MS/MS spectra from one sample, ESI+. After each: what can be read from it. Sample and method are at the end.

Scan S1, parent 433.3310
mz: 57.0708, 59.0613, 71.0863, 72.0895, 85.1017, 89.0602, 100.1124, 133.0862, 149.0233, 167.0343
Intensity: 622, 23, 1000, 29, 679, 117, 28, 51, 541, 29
ion: C4H9+, -, C5H11+, -, C6H13+, -, -, -, C8H5O3+, -
Assignment: C27H45O4+; most likely C27H44O4 as [M+H]+. No structure assigned. Confidence 0.91. Retention 35.9 min.
Candidates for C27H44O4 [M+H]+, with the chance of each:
- CC(C)CCCCCCCOC(=O)c1ccccc1C(=O)OCCCCCCC(C)C, p=14%
- 2-O-decyl 1-O-nonyl benzene-1,2-dicarboxylate, CCCCCCCCCCOC(=O)c1ccccc1C(=O)OCCCCCCCCC, p=9%
- other, p=77%

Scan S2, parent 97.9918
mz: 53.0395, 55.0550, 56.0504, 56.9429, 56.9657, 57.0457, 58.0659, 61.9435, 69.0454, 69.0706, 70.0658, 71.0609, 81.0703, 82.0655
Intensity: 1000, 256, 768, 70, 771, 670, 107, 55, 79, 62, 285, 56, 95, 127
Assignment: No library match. No formula scored well. Retention 37.0 min.

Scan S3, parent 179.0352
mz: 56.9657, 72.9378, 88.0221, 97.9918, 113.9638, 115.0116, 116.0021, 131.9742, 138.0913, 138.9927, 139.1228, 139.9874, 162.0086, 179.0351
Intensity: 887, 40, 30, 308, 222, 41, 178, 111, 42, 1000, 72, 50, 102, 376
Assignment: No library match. No formula scored well. Precursor loses NH3 to 162.0086. Retention 37.0 min.

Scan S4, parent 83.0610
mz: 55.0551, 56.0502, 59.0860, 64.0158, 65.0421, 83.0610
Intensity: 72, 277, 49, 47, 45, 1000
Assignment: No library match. No formula scored well. Precursor loses HCN to 56.0502. Retention 37.1 min.

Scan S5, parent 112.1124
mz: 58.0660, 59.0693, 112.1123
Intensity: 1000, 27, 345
ion: C3H8N+ loss of C4H6, -, C7H14N+ precursor
Assignment: Tentative composition C7H14N+. This spectrum alone may not be enough to confirm it. Confidence 0.61. Retention 37.5 min.
Candidates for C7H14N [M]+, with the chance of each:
- 1,1-dimethyl-3,6-dihydro-2H-pyridin-1-ium, C[N+]1(C)CC=CCC1, p=22%
- other, p=78%

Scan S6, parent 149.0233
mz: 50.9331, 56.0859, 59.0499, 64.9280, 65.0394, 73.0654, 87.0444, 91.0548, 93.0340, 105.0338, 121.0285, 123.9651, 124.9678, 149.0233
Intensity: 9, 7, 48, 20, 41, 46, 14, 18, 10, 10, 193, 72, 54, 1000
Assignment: Composition C8H5O3+; not identified further. Retention 37.5 min.

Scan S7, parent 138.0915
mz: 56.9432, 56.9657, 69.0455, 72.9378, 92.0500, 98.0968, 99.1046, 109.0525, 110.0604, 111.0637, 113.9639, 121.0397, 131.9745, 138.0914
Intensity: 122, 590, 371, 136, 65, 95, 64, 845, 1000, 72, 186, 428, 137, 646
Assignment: C8H12NO+; most likely C8H11NO as [M+H]+. No structure assigned. Retention 37.7 min.

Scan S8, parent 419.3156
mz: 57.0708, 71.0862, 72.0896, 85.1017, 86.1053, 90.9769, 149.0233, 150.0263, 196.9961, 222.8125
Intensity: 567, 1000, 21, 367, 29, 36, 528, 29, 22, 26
ion: C4H9+, C5H11+, -, C6H13+, -, -, C8H5O3+, -, -, -
Assignment: C26H43O4+; most likely C26H42O4 as [M+H]+. No structure assigned. Confidence 0.98. Retention 37.7 min.
Candidates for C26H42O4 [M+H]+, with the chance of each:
- Diisononyl phthalate, CC(C)CCCCCCOC(=O)c1ccccc1C(=O)OCCCCCCC(C)C, p=30%
- Bis(3,5,5-trimethylhexyl) phthalate, CC(CCOC(=O)c1ccccc1C(=O)OCCC(C)CC(C)(C)C)CC(C)(C)C, p=5%
- bis(2,4-dimethylheptyl) benzene-1,2-dicarboxylate, CCCC(C)CC(C)COC(=O)c1ccccc1C(=O)OCC(C)CC(C)CCC, p=3%
- other, p=62%

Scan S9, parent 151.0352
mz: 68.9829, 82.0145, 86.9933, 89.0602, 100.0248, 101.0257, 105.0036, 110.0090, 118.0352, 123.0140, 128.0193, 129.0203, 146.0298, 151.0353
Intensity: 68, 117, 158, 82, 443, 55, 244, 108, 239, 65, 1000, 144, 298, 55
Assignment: Probably not a sample metabolite as such: magnesium adduct ion, MgC5H7N2O2+. Confidence 0.79. Retention 38.5 min.

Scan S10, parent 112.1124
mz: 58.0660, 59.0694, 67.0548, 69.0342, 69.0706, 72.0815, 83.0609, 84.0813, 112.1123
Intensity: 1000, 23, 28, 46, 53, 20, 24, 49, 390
ion: C3H8N+ loss of C4H6, -, -, -, C5H9+ loss of C2H5N, -, -, C5H10N+ loss of C2H4, C7H14N+ precursor
Assignment: Tentative composition C7H14N+. This spectrum alone may not be enough to confirm it. Confidence 0.52. Retention 39.1 min.
Candidates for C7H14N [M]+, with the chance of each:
- 1,1-dimethyl-3,6-dihydro-2H-pyridin-1-ium, C[N+]1(C)CC=CCC1, p=18%
- other, p=82%

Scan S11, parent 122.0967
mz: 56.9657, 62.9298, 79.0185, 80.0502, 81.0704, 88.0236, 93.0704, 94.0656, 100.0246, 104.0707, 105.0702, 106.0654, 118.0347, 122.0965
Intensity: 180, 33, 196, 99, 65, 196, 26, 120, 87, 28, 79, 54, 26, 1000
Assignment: Tentative composition C8H12N+. This spectrum alone may not be enough to confirm it. Retention 39.1 min.

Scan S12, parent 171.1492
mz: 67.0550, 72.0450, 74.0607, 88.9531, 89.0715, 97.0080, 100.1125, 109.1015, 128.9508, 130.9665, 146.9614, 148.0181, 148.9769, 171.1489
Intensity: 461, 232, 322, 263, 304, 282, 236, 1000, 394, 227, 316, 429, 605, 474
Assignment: C9H19N2O+; most likely C9H18N2O as [M+H]+. No structure assigned. Retention 39.5 min.

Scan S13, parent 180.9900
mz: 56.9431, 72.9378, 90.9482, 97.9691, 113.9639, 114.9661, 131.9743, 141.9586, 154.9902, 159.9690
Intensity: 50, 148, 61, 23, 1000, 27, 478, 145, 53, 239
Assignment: Likely inorganic or metal-containing ion. Confidence 0.80. Retention 39.6 min.

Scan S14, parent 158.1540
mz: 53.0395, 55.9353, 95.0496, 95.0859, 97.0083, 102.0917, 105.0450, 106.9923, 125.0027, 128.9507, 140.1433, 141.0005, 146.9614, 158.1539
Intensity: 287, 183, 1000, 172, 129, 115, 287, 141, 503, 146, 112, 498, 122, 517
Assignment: Tentative composition C9H20NO+. Some main peaks are unassigned, so the spectrum may be mixed. Retention 39.6 min.

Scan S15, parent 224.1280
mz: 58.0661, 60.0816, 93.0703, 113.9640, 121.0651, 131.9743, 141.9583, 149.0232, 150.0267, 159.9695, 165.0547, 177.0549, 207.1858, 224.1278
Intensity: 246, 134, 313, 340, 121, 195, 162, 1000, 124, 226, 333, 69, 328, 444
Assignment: Tentative composition C12H18NO3+. This spectrum alone may not be enough to confirm it. Retention 39.9 min.

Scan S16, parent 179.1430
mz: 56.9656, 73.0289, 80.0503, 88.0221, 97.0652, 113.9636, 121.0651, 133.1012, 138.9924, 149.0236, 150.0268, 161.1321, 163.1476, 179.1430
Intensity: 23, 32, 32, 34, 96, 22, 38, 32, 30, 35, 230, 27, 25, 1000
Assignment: C12H19O+; most likely C12H18O as [M+H]+. No structure assigned. Retention 40.8 min.

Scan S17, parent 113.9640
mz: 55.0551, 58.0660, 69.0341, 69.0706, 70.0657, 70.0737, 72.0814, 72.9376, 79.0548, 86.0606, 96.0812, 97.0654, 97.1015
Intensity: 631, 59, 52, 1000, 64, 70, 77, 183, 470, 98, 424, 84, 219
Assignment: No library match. No formula scored well. Retention 40.8 min.

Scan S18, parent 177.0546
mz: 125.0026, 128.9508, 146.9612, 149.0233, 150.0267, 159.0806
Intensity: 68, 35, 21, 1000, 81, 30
ion: -, -, -, C8H5O3+ loss of C2H4, -, -
Assignment: Tentative composition C10H9O3+. Possibly formed in the source. Confidence 0.90. Retention 40.8 min.

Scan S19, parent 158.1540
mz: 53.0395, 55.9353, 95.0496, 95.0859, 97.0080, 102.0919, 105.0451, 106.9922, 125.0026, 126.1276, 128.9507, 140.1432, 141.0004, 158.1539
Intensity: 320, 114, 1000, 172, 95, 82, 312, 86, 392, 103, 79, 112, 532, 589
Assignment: Tentative composition C9H20NO+. Some main peaks are unassigned, so the spectrum may be mixed. Retention 42.1 min.

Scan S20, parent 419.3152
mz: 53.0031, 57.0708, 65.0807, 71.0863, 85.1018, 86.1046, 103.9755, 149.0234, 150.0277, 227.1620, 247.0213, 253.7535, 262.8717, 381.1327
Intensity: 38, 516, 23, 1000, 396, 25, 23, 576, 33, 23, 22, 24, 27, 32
ion: -, C4H9+, -, C5H11+, C6H13+, -, -, C8H5O3+, -, -, -, -, -, -
Assignment: Tentative composition C26H43O4+. This spectrum alone may not be enough to confirm it. Confidence 0.78. Retention 42.3 min.

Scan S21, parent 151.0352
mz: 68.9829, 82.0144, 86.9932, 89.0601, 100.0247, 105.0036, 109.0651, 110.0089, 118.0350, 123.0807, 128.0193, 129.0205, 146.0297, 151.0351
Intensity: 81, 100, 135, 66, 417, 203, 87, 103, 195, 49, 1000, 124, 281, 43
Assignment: Probably not a sample metabolite as such: magnesium adduct ion, MgC5H7N2O2+. Confidence 0.79. Retention 42.8 min.

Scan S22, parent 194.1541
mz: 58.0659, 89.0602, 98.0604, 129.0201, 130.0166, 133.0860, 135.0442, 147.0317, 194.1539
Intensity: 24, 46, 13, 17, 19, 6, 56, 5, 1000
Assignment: Tentative composition C12H20NO+. This spectrum alone may not be enough to confirm it. Retention 42.9 min.

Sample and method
Species named by the depositors: Water
Sample: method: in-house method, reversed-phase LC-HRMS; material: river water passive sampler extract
